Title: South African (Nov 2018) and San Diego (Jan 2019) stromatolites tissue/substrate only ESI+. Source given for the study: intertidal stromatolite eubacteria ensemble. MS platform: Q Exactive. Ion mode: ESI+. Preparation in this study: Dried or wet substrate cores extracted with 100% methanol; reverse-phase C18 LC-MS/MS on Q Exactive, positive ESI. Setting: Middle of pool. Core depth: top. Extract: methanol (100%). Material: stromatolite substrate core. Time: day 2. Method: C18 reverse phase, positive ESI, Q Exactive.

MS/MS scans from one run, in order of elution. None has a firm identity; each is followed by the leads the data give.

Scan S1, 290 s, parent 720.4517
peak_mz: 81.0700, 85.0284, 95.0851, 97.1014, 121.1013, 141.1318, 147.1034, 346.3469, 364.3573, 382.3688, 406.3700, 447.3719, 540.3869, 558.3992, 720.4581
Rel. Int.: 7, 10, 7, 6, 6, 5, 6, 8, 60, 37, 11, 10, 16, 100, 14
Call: Precursor loses C6H10O5 to 558.3992, C6H12O6 to 540.3869. By mass alone: 121.1013 C9H13+, 97.1014 C7H13+, 95.0851 C7H11+, 85.0284 C4H5O2+, 81.0700 C6H9+. Tentative formulas, best first: C36H66NO13+ 0.44. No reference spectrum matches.

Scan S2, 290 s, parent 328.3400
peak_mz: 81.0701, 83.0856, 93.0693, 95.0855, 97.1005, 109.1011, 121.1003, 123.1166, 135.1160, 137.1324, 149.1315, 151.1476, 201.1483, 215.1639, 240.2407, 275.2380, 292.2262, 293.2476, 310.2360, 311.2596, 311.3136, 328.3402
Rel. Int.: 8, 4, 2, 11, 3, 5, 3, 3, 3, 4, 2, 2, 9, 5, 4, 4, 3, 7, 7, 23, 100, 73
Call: Precursor loses NH3 to 311.3136. By mass alone: 95.0855 C7H11+, 81.0701 C6H9+. Formula: undetermined. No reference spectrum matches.

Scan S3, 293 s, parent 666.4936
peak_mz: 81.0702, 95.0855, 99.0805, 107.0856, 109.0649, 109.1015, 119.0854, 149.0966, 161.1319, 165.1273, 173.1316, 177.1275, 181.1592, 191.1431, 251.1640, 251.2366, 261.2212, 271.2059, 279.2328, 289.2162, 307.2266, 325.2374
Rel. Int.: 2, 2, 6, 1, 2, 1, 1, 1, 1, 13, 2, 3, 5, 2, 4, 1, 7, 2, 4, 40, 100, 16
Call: Tentative formulas, best first: C38H68NO8+ 0.86. The first would be C38H67NO8 as [M+H]+. If C38H68NO8+: assigned ions: 325.2374 C19H33O4+, 307.2266 C19H31O3+, 289.2162 C19H29O2+, 261.2212 C18H29O+, 181.1592 C12H21O+, 165.1273 C11H17O+, 99.0805 C6H11O+. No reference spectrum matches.

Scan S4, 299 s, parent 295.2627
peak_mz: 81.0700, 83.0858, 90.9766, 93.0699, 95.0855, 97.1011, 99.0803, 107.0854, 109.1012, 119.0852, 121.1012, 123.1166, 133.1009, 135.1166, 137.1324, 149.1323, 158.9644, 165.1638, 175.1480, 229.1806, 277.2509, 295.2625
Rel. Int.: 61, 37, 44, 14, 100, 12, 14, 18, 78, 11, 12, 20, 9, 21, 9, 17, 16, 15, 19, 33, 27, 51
ann: C6H9+, C6H11+, -, C7H9+, C7H11+, C7H13+, C6H11O+, C8H11+, C8H13+, C9H11+, C9H13+, C9H15+, C10H13+, C10H15+, C10H17+, C11H17+, -, C12H21+, -, -, -, C19H35O2+ (precursor)
Call: Likely formula C19H34O2 ([M+H]+, ion C19H35O2+). (p = 0.72)

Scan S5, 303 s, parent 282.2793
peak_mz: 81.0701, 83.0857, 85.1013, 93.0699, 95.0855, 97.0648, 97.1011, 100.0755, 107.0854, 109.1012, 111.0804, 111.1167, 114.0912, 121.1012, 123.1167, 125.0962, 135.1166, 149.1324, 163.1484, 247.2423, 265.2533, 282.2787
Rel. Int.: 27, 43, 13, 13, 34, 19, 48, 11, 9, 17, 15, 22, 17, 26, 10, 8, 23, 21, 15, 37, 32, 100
ann: C6H9+, C6H11+, C6H13+, C7H9+, C7H11+, C6H9O+, C7H13+, C5H10NO+, C8H11+, C8H13+, C7H11O+, C8H15+, C6H12NO+, C9H13+, C9H15+, C8H13O+, C10H15+, C11H17+, -, C18H31+ loss of H2O + NH3, C18H33O+ loss of NH3, C18H36NO+ (precursor)
Call: A weak lead: FA 18:1 amide, C18H35NO, [M+H]+. (p = 0.52)

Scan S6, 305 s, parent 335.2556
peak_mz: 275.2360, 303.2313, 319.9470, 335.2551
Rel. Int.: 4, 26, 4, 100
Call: Best ion formula, uncertain: C19H36NaO3+. This ion alone may not settle the call.

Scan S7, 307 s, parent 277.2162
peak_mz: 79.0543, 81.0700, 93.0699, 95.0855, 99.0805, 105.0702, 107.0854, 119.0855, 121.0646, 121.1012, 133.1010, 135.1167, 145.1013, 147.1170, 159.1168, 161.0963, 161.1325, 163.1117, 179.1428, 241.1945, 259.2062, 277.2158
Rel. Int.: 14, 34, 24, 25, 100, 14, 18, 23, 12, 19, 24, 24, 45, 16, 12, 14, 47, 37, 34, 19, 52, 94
ann: C6H7+, C6H9+, C7H9+, C7H11+, C6H11O+, C8H9+, C8H11+, C9H11+, C8H9O+, C9H13+, C10H13+, C10H15+, C11H13+, C11H15+, C12H15+, C11H13O+, C12H17+, C11H15O+, C12H19O+ loss of C6H10O, C18H25+ loss of 2 H2O, C18H27O+ loss of H2O, C18H29O2+ (precursor)
Call: A weak lead: FA 18:3;O, C18H30O3, [M+H-H2O]+. (p = 0.66)

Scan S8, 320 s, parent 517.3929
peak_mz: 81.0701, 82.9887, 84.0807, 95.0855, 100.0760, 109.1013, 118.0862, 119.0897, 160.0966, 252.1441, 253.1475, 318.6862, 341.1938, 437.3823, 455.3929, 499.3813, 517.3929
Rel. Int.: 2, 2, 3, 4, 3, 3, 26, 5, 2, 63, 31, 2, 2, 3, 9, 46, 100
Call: [M+H]+ of C28H53NO7; a weak lead is LDGCC 18:1, CCCCCCCCC=CCCCCCCCC(=O)OCC(O)COC(OCC[N+](C)(C)C)C(=O)[O-] or something close to it. The selected precursor is its M+1 isotope peak. (p = 0.62)

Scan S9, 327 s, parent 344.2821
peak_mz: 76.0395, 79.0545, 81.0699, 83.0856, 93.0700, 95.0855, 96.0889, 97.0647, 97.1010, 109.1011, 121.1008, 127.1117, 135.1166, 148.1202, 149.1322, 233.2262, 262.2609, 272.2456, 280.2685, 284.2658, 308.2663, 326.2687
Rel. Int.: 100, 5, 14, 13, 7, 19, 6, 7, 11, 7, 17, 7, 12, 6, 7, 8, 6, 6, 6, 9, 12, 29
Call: By mass alone: 135.1166 C10H15+, 127.1117 C8H15O+, 121.1008 C9H13+, 109.1011 C8H13+, 97.1010 C7H13+, 97.0647 C6H9O+, 95.0855 C7H11+, 93.0700 C7H9+, 83.0856 C6H11+, 81.0699 C6H9+, 79.0545 C6H7+, 76.0395 C2H6NO2+. Formula: undetermined. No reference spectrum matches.

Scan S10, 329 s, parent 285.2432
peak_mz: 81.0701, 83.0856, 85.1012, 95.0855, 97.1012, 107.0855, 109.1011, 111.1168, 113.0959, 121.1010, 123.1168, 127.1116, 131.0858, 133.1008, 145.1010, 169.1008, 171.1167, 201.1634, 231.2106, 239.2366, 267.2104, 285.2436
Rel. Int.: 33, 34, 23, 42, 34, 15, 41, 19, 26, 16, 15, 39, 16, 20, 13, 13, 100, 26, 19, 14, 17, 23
ann: C6H9+, C6H11+, C6H13+, C7H11+, C7H13+, C8H11+, C8H13+, C8H15+, C7H13O+, C9H13+, C9H15+, C8H15O+, C10H11+, C10H13+, C11H13+, -, -, C15H21+ loss of C2H12O3, C17H27+ loss of 3 H2O, C16H31O+ loss of CH2O2, -, C17H33O3+ (precursor)
Call: Best ion formula, uncertain: C17H33O3+. (p = 0.85)

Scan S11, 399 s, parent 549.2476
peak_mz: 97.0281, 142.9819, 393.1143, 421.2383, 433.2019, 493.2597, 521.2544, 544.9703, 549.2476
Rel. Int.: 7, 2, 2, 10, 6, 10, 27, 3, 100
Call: Tentative formulas, best first: C32H37O8+ 0.64. If C32H37O8+: fragments: 521.2544 C31H37O7+, 493.2597 C30H37O6+, 433.2019 C27H29O5+, 421.2383 C27H33O4+, 142.9819 CH3O8+, 97.0281 C5H5O2+. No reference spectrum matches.

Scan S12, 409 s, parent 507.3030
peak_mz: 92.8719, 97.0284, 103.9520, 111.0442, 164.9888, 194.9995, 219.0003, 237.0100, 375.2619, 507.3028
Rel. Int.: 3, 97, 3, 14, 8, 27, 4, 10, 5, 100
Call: By mass alone: 111.0442 C6H7O2+, 97.0284 C5H5O2+. Tentative formulas, best first: C22H43N4O9+ 0.21. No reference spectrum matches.

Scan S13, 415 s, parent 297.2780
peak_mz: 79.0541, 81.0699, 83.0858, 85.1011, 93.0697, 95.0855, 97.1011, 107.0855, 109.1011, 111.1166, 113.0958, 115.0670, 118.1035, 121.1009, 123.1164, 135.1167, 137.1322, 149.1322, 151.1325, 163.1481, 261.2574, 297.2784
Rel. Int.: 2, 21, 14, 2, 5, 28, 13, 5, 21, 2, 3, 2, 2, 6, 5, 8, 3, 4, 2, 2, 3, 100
ann: C6H7+, C6H9+, C6H11+, C6H13+, C7H9+, C7H11+, C7H13+, C8H11+, C8H13+, C8H15+, C7H13O+, -, -, C9H13+, C9H15+, C10H15+, C10H17+, C11H17+, -, C12H19+, C19H33+ loss of 2 H2O, C19H37O2+ (precursor)
Call: Likely formula C19H36O2 ([M+H]+, ion C19H37O2+). Likely class: Fatty Acyls. (p = 0.91)

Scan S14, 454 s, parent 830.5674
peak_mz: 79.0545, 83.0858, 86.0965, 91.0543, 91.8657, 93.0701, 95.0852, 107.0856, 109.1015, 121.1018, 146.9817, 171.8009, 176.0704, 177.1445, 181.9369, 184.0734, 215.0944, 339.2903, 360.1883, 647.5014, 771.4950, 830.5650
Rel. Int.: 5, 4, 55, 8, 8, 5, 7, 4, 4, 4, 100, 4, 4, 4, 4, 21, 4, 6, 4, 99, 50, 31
ann: C6H7+, -, C5H12N+, C7H7+, -, C7H9+, C7H11+, -, C8H13+, C9H13+, C2H5NaO4P+, -, -, -, -, -, -, C21H39O3+, -, -, C43H73NaO8P+ loss of C3H9N, C46H82NNaO8P+ (precursor)
Call: Likely formula C46H82NO8P ([M+Na]+, ion C46H82NNaO8P+). Likely class: Glycerophospholipids. (p = 0.73)

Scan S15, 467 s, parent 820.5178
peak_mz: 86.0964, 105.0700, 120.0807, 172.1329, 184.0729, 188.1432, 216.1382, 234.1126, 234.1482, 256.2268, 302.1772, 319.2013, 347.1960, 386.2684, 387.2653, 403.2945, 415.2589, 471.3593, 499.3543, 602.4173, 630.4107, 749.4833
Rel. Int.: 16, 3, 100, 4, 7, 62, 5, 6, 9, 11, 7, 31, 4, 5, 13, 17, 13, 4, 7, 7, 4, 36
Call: By mass alone: 120.0807 C8H10N+, 86.0964 C5H12N+. Commonly read as 120.0807 (phenylalanine immonium), though other structures fit. Formula: undetermined. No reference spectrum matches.

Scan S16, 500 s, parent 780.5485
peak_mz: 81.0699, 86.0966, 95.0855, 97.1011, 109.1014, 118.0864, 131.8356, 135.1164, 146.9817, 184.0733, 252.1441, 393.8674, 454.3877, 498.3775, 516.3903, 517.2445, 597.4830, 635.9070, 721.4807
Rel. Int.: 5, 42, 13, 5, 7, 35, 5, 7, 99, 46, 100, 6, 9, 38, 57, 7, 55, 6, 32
ann: C6H9+, C5H12N+, C7H11+, C7H13+, C8H13+, C5H12NO2+, -, C10H15+, C2H5NaO4P+, -, -, -, -, -, -, -, -, -, C39H71NaO8P+ loss of C3H9N
Call: Best ion formula, uncertain: C42H80NNaO8P+. This ion alone may not settle the call. (p = 0.66)

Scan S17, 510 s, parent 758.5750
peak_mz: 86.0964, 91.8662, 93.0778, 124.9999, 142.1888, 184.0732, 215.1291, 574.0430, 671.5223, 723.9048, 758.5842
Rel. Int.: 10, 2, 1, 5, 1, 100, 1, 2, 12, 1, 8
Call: By mass alone: 86.0964 C5H12N+. Tentative formulas, best first: C40H81NNaO10+ 0.22. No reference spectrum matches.

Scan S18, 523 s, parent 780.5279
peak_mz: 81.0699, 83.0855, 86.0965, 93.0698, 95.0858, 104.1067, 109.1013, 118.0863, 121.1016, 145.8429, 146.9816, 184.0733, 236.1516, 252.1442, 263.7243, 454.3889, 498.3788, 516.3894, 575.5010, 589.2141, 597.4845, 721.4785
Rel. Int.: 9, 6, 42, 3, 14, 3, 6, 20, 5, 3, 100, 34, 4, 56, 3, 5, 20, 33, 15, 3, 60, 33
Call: By mass alone: 118.0863 C5H12NO2+, 109.1013 C8H13+, 95.0858 C7H11+, 86.0965 C5H12N+, 83.0855 C6H11+, 81.0699 C6H9+. Formula: undetermined. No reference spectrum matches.

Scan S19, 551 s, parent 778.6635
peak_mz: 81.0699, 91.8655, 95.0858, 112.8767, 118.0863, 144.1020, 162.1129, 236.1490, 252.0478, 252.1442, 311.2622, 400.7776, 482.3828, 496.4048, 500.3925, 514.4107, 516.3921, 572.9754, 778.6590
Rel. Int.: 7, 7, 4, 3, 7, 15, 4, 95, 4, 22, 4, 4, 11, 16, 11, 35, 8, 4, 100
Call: By mass alone: 144.1020 C7H14NO2+, 118.0863 C5H12NO2+, 81.0699 C6H9+. Formula: undetermined. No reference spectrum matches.

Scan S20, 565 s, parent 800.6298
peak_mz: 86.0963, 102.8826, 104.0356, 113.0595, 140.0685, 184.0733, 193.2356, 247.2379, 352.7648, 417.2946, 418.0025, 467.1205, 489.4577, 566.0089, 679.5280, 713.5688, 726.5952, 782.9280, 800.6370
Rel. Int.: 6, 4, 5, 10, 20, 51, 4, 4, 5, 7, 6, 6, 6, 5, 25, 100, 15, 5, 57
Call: By mass alone: 113.0595 C6H9O2+, 86.0963 C5H12N+. Formula: undetermined. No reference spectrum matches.

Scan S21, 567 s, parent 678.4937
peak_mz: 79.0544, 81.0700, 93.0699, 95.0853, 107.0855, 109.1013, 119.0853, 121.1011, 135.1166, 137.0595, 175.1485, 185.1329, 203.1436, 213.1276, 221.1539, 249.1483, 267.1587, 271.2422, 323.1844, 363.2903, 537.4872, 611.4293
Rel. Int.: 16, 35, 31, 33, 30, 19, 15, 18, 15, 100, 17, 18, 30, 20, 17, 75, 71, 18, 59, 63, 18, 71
ann: C6H7+, C6H9+, C7H9+, C7H11+, C8H11+, C8H13+, C9H11+, C9H13+, C10H15+, C8H9O2+, C13H19+, C14H17+, C14H19O+, C15H17O+, C14H21O2+, C15H21O3+, C15H23O4+, C20H31+, C18H27O5+, C23H39O3+, C34H65O4+, C38H59O6+ loss of CH9NO2
Call: Likely formula C39H64O8 ([M+NH4]+, ion C39H68NO8+). (p = 0.86)

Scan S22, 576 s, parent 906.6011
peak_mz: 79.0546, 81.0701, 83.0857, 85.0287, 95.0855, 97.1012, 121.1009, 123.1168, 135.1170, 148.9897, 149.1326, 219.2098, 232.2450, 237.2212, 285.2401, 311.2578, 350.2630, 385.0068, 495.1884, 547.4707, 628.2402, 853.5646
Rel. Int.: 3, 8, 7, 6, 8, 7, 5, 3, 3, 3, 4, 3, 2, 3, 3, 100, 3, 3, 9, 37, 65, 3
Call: By mass alone: 97.1012 C7H13+, 95.0855 C7H11+, 85.0287 C4H5O2+, 83.0857 C6H11+, 81.0701 C6H9+. Formula: undetermined. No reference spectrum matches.
